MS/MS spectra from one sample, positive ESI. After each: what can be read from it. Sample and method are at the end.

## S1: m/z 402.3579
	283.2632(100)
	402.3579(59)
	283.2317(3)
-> Ion formula probably C23H48NO4+.
Assigned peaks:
283.2632 C18H35O2+
402.3579 C23H48NO4+ (precursor)

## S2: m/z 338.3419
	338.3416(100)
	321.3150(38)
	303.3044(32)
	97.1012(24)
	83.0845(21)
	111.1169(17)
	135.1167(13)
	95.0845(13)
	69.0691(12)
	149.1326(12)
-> Tentatively the lipid FA 22:1 amide (C22H43NO, [M+H]+).
Assigned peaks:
69.0691 C5H9+
97.1012 C7H13+
111.1169 C8H15+
135.1167 C10H15+
149.1326 C11H17+
303.3044 C22H39+ (loss of H2O + NH3)
321.3150 C22H41O+ (loss of NH3)
338.3416 C22H44NO+ (precursor)

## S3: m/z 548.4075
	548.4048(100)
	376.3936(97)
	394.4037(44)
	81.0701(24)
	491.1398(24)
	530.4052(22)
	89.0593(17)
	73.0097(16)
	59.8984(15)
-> Fragments with one fitting formula: 89.0593 C4H9O2+, 81.0701 C6H9+. Often a marker: 89.0593 (polyethylene glycol unit); isomers are possible. Tentative formulas, best first: C29H59NO6P+ (59% of fragment height). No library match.

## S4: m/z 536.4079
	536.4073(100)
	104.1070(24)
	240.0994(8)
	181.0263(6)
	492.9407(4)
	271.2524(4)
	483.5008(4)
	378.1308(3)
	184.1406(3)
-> Ion formula probably C28H59NO6P+.
Assigned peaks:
104.1070 C5H14NO+
181.0263 C5H10O5P+
240.0994 C8H19NO5P+
536.4073 C28H59NO6P+ (precursor)

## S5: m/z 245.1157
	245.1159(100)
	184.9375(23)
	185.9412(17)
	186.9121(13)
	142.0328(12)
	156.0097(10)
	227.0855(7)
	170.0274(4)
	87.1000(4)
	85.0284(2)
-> Fragments with one fitting formula: 85.0284 C4H5O2+. No formula scored well. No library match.

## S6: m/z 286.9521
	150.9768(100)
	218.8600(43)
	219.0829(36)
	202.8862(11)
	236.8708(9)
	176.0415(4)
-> Likely inorganic or metal-containing ion.

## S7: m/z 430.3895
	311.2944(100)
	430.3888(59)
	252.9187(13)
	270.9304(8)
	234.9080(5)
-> Tentative formulas, best first: C25H52NO4+ (39% of fragment height). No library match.

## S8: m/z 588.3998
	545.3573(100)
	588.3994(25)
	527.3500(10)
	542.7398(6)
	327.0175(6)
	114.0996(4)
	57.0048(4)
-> Ion formula probably C29H60NNaO7P+. Class: Glycerophospholipids.
Assigned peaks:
545.3573 C27H55NaO7P+ (loss of C2H5N)
588.3994 C29H60NNaO7P+ (precursor)

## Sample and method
Source: Homo sapiens
Acquired on: Thermo Q Exactive Orbitrap
Study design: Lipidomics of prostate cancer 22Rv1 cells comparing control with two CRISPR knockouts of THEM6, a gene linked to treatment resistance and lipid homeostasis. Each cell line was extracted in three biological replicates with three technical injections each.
Material: prostate cancer cells
Extract: butanol-methanol 1:1
Strain: 22Rv1
Genotype: THEM6 knockout 1 (CRISPR)
Run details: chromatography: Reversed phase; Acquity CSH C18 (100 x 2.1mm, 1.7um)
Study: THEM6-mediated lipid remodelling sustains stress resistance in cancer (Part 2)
